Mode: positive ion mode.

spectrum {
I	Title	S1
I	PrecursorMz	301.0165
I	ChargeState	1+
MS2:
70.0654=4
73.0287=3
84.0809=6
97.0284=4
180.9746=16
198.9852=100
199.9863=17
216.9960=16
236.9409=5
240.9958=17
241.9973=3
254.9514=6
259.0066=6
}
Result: Best ion formula, uncertain: C15H9O5S+. May be an in-source fragment. Confidence 0.77. Retention time: 18 s.
Assigned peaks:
- 259.0066: C13H7O4S+

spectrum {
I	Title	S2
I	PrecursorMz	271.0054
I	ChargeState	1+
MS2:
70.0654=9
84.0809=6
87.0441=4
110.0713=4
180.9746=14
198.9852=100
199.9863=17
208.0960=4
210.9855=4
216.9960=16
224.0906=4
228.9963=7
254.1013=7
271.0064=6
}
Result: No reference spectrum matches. Candidate ion formulas, none certain: C10H12BrN2O2+ (73% of fragment height). Low-mass fragments fit 70.0654 C4H8N+. Retention time: 18 s.

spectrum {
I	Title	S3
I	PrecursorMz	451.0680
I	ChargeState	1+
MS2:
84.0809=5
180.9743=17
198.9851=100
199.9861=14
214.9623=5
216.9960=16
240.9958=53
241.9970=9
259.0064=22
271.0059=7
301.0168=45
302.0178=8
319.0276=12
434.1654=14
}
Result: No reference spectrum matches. Formula: undetermined. Losses from the precursor: C5H8O4 to 319.0276. Low-mass fragments fit 84.0809 C5H10N+. Retention time: 18 s.

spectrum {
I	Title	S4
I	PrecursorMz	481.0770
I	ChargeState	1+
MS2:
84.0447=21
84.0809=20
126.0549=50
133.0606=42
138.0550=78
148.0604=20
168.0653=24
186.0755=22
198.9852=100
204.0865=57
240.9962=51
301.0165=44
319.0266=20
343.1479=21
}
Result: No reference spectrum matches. Formula: undetermined. Losses from the precursor: C6H10O5 to 319.0266, C6H12O6 to 301.0165. Low-mass fragments fit 84.0809 C5H10N+, 84.0447 C4H6NO+. Often a marker: 84.0809 (lysine or pipecolate immonium), 84.0447 (glutamate or glutamine fragment); isomers are possible. Retention time: 19 s.

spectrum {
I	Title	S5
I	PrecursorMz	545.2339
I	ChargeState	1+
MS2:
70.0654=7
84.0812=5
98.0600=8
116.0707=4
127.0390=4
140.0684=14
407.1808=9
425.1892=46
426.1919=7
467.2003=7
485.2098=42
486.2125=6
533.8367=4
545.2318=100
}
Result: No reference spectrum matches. Formula: undetermined. Low-mass fragments fit 116.0707 C5H10NO2+, 84.0812 C5H10N+, 70.0654 C4H8N+. Retention time: 28 s.

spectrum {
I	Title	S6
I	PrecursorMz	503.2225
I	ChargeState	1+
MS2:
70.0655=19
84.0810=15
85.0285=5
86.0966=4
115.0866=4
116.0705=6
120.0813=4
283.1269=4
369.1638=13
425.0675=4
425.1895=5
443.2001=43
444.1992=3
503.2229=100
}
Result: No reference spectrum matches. Candidate ion formulas, none certain: C22H35N2O11+ (78% of fragment height). Losses from the precursor: C2H4O2 to 443.2001. Low-mass fragments fit 120.0813 C8H10N+, 116.0705 C5H10NO2+, 115.0866 C5H11N2O+, 86.0966 C5H12N+, 85.0285 C4H5O2+, 84.0810 C5H10N+, 70.0655 C4H8N+. Often a marker: 84.0810 (lysine or pipecolate immonium), 70.0655 (proline immonium); isomers are possible. Retention time: 29 s.

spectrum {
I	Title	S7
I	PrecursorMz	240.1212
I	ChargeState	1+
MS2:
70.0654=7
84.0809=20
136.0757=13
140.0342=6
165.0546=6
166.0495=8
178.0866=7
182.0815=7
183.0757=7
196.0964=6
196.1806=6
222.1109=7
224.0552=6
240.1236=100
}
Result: C12H18NO4+; most likely C12H17NO4 as [M+H]+. No structure assigned. This scan alone may not settle the call. Confidence 0.76. Retention time: 29 s.
Assigned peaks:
- 70.0654: C4H8N+
- 84.0809: C5H10N+
- 136.0757: C8H10NO+
- 140.0342: C6H6NO3+
- 165.0546: C9H9O3+
- 166.0495: C8H8NO3+
- 178.0866: C10H12NO2+
- 182.0815: C9H12NO3+
- 196.0964: C10H14NO3+
- 222.1109: C12H16NO3+
- 240.1236: C12H18NO4+ precursor

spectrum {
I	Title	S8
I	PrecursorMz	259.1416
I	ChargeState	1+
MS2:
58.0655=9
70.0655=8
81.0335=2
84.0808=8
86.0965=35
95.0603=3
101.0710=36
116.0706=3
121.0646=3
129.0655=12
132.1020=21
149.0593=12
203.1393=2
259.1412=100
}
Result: C13H20N2NaO2+; most likely C13H20N2O2 as [M+Na]+. No structure assigned. Another ion of the same compound would help confirm this. Confidence 0.89. Retention time: 45 s.
Assigned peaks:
- 58.0655: C3H8N+
- 70.0655: C4H8N+
- 81.0335: C5H5O+
- 84.0808: C5H10N+
- 86.0965: C5H12N+
- 95.0603: C5H7N2+
- 101.0710: C4H9N2O+
- 116.0706: C5H10NO2+
- 121.0646: C8H9O+
- 129.0655: C5H9N2O2+
- 132.1020: C6H14NO2+
- 149.0593: C9H9O2+
- 203.1393: C12H20NaO+
- 259.1412: C13H20N2NaO2+ precursor

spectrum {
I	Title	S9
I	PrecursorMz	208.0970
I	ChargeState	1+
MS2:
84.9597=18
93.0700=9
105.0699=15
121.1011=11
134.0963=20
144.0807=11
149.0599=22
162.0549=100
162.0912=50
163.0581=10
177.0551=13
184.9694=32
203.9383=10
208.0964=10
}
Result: C11H14NO3+; most likely C11H13NO3 as [M+H]+. No structure assigned. Confidence 0.79. Retention time: 46 s.
Assigned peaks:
- 93.0700: C7H9+
- 105.0699: C8H9+
- 121.1011: C9H13+
- 134.0963: C9H12N+
- 144.0807: C10H10N+
- 149.0599: C9H9O2+
- 162.0549: C9H8NO2+
- 162.0912: C10H12NO+
- 177.0551: C10H9O3+
- 208.0964: C11H14NO3+ precursor

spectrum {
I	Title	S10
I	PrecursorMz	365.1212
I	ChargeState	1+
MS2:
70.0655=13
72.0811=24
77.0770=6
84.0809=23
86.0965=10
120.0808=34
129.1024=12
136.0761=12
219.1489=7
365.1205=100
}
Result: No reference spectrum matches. Formula: undetermined. Low-mass fragments fit 120.0808 C8H10N+, 86.0965 C5H12N+, 84.0809 C5H10N+, 72.0811 C4H10N+, 70.0655 C4H8N+. Often a marker: 120.0808 (phenylalanine immonium), 86.0965 (leucine or isoleucine immonium), 84.0809 (lysine or pipecolate immonium); isomers are possible. Retention time: 88 s.

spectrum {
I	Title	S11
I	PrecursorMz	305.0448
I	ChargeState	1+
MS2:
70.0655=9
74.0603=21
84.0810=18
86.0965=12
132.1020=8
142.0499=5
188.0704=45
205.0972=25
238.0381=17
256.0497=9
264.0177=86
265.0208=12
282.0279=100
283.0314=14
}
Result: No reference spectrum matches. Formula: undetermined. Low-mass fragments fit 86.0965 C5H12N+, 84.0810 C5H10N+, 74.0603 C3H8NO+, 70.0655 C4H8N+. Often a marker: 84.0810 (lysine or pipecolate immonium); isomers are possible. Retention time: 93 s.

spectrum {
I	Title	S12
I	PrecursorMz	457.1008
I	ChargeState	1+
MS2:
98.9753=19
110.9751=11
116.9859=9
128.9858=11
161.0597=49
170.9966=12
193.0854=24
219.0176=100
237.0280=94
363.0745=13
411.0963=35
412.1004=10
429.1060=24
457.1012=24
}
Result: Reads as calcium adduct ion (CaC18H25O11+). Confidence 0.60. Retention time: 101 s.

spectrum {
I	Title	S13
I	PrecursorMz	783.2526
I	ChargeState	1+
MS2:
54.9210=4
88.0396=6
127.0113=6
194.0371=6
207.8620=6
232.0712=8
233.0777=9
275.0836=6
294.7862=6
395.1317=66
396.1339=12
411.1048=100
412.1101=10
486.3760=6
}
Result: Best ion formula, uncertain: C34H48KO18+. Another ion of the same compound would help confirm this. Confidence 0.55. Retention time: 102 s.
Assigned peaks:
- 233.0777: C8H18KO5+

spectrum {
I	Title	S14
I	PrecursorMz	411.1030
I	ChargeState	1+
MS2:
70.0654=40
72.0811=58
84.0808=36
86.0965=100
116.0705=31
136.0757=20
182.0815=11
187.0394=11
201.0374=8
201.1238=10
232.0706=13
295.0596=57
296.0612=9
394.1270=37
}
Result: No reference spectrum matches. Formula: undetermined. Low-mass fragments fit 116.0705 C5H10NO2+, 86.0965 C5H12N+, 84.0808 C5H10N+, 72.0811 C4H10N+, 70.0654 C4H8N+. Often a marker: 86.0965 (leucine or isoleucine immonium), 84.0808 (lysine or pipecolate immonium), 70.0654 (proline immonium); isomers are possible. Retention time: 103 s.

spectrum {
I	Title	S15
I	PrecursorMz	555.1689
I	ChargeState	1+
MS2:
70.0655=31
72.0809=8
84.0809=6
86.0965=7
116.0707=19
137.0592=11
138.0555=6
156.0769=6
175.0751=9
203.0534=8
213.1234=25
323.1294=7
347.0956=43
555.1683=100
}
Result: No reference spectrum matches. Formula: undetermined. Low-mass fragments fit 138.0555 C7H8NO2+, 116.0707 C5H10NO2+, 86.0965 C5H12N+, 84.0809 C5H10N+, 72.0809 C4H10N+, 70.0655 C4H8N+. Often a marker: 86.0965 (leucine or isoleucine immonium), 70.0655 (proline immonium); isomers are possible. Retention time: 108 s.

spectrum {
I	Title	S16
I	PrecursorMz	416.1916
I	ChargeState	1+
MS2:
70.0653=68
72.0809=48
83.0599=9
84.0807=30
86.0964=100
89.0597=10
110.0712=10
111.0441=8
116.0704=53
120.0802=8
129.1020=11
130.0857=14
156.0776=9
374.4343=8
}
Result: Best ion formula, uncertain: C19H30NO9+. Another ion of the same compound would help confirm this. Confidence 0.85. Retention time: 113 s.
Assigned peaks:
- 70.0653: C4H8N+
- 72.0809: C4H10N+
- 84.0807: C5H10N+
- 86.0964: C5H12N+
- 89.0597: C4H9O2+
- 111.0441: C6H7O2+
- 116.0704: C5H10NO2+
- 120.0802: C8H10N+
- 130.0857: C6H12NO2+

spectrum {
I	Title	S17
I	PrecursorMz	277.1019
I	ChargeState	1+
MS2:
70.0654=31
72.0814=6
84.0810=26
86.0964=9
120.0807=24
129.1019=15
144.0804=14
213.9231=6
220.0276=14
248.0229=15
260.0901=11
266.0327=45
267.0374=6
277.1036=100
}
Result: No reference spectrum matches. Formula: undetermined. Low-mass fragments fit 144.0804 C10H10N+, 120.0807 C8H10N+, 86.0964 C5H12N+, 84.0810 C5H10N+, 72.0814 C4H10N+, 70.0654 C4H8N+. Often a marker: 120.0807 (phenylalanine immonium), 86.0964 (leucine or isoleucine immonium), 84.0810 (lysine or pipecolate immonium); isomers are possible. Retention time: 115 s.

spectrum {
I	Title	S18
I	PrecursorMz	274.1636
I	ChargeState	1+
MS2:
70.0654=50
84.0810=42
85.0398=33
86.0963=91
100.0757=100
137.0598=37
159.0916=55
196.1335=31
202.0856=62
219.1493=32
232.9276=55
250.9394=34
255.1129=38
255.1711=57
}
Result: The ion is C13H24NO5+. This scan alone may not settle the call. Confidence 0.93. Retention time: 118 s.
Assigned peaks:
- 137.0598: C8H9O2+
- 196.1335: C11H18NO2+

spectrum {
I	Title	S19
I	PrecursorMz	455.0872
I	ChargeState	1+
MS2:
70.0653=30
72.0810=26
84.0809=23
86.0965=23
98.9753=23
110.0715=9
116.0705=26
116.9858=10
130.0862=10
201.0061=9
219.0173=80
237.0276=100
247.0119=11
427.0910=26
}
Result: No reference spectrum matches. Candidate ion formulas, none certain: C17H19N4O9S+ (97% of fragment height). Losses from the precursor: CO to 427.0910. Low-mass fragments fit 116.0705 C5H10NO2+, 86.0965 C5H12N+, 84.0809 C5H10N+, 72.0810 C4H10N+, 70.0653 C4H8N+. Often a marker: 86.0965 (leucine or isoleucine immonium), 84.0809 (lysine or pipecolate immonium), 70.0653 (proline immonium); isomers are possible. Retention time: 121 s.

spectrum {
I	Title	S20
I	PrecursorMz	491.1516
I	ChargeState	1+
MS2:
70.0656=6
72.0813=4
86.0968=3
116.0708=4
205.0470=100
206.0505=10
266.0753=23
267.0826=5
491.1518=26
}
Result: C22H28NaO11+; most likely C22H28O11 as [M+Na]+. No structure assigned. This scan alone may not settle the call. Confidence 0.91. Retention time: 126 s.
Assigned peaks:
- 205.0470: C9H10NaO4+
- 266.0753: C11H15NaO6+•
- 267.0826: C11H16NaO6+
- 491.1518: C22H28NaO11+ precursor
Possible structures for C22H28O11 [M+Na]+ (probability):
- COc1cc(C(=O)C(CO)Oc2c(OC)cc(C(O)C(O)CO)cc2OC)cc(OC)c1O (in silico) (17%)
- other (83%)

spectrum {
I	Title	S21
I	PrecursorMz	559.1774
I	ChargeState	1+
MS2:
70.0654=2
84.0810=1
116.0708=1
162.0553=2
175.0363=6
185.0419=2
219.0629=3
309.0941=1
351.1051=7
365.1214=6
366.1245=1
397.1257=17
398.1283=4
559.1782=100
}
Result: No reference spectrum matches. Formula: undetermined. Losses from the precursor: C6H10O5 to 397.1257. Low-mass fragments fit 116.0708 C5H10NO2+, 70.0654 C4H8N+. Retention time: 128 s.

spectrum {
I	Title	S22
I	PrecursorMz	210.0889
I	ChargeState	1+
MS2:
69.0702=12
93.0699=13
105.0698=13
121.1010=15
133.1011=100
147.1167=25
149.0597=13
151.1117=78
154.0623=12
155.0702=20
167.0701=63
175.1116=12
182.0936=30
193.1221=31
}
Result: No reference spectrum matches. Formula: undetermined. Losses from the precursor: CO to 182.0936, C2H8NO4P to 69.0702. Low-mass fragments fit 133.1011 C10H13+, 105.0698 C8H9+, 93.0699 C7H9+, 69.0702 C5H9+. Retention time: 133 s.

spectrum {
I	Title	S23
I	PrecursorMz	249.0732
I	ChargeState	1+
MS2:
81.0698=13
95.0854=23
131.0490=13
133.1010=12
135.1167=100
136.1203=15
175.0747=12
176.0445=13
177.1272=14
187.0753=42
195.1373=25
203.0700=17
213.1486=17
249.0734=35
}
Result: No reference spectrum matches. Formula: undetermined. Low-mass fragments fit 95.0854 C7H11+, 81.0698 C6H9+. Retention time: 133 s.

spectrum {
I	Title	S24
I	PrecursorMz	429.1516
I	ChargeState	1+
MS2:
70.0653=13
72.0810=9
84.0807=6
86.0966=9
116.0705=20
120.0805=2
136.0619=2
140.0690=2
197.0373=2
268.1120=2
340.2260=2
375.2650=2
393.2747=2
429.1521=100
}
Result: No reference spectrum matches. Formula: undetermined. Low-mass fragments fit 120.0805 C8H10N+, 116.0705 C5H10NO2+, 86.0966 C5H12N+, 84.0807 C5H10N+, 72.0810 C4H10N+, 70.0653 C4H8N+. Often a marker: 86.0966 (leucine or isoleucine immonium), 84.0807 (lysine or pipecolate immonium), 70.0653 (proline immonium); isomers are possible. Retention time: 134 s.

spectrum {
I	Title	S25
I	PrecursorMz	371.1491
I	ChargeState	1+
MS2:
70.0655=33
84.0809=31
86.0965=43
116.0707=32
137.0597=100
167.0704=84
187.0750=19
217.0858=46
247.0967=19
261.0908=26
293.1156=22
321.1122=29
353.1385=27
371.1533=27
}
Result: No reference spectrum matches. Formula: undetermined. Losses from the precursor: H2O to 353.1385. Low-mass fragments fit 116.0707 C5H10NO2+, 86.0965 C5H12N+, 84.0809 C5H10N+, 70.0655 C4H8N+. Often a marker: 86.0965 (leucine or isoleucine immonium), 84.0809 (lysine or pipecolate immonium), 70.0655 (proline immonium); isomers are possible. Retention time: 135 s.

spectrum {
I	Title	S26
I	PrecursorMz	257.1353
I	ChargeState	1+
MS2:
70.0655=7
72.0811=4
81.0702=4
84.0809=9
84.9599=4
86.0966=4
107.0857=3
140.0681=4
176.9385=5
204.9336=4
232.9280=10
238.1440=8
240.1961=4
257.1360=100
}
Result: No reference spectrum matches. Formula: undetermined. Low-mass fragments fit 107.0857 C8H11+, 81.0702 C6H9+. Retention time: 135 s.

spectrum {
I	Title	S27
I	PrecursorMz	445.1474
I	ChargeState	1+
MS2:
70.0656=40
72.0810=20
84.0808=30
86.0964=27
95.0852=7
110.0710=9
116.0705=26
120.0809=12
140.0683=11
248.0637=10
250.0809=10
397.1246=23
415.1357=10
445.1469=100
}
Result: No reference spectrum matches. Formula: undetermined. Losses from the precursor: CH2O to 415.1357. Low-mass fragments fit 120.0809 C8H10N+, 116.0705 C5H10NO2+, 95.0852 C7H11+, 86.0964 C5H12N+, 84.0808 C5H10N+, 72.0810 C4H10N+, 70.0656 C4H8N+. Often a marker: 120.0809 (phenylalanine immonium), 86.0964 (leucine or isoleucine immonium), 84.0808 (lysine or pipecolate immonium); isomers are possible. Retention time: 143 s.

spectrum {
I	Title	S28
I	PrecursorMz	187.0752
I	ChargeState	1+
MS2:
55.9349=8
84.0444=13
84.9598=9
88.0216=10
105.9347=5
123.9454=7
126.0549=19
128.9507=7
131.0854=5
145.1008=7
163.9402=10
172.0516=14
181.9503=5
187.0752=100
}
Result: The ion is C12H11O2+. This scan alone may not settle the call. Retention time: 145 s.

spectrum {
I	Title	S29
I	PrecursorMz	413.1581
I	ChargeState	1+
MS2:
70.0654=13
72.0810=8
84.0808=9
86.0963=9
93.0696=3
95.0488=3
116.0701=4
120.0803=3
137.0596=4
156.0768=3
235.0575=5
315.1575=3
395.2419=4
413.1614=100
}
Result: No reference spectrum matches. Candidate ion formulas, none certain: C19H26KN4O4+ (87% of fragment height). The first would be C19H26N4O4 as [M+K]+. Under C19H26KN4O4+: fragments: 235.0575 C8H12KN4O2+, 156.0768 C6H10N3O2+, 137.0596 C8H9O2+, 120.0803 C8H10N+, 116.0701 C5H10NO2+, 95.0488 C6H7O+, 93.0696 C7H9+, 86.0963 C5H12N+, 84.0808 C5H10N+, 72.0810 C4H10N+, 70.0654 C4H8N+. Retention time: 152 s.

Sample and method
Organism: Mus musculus
Mass spectrometer: Q Exactive
Preparation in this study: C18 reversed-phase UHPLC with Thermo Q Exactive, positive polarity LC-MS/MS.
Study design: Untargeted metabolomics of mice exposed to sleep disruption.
This injection: method: C18 reversed-phase UHPLC, positive mode, Q Exactive; treatment: sleep disruption (group not specified); strain: C57BL/6N
Title: ONR MouseStudy
Tags: Sleep disruption
Accession: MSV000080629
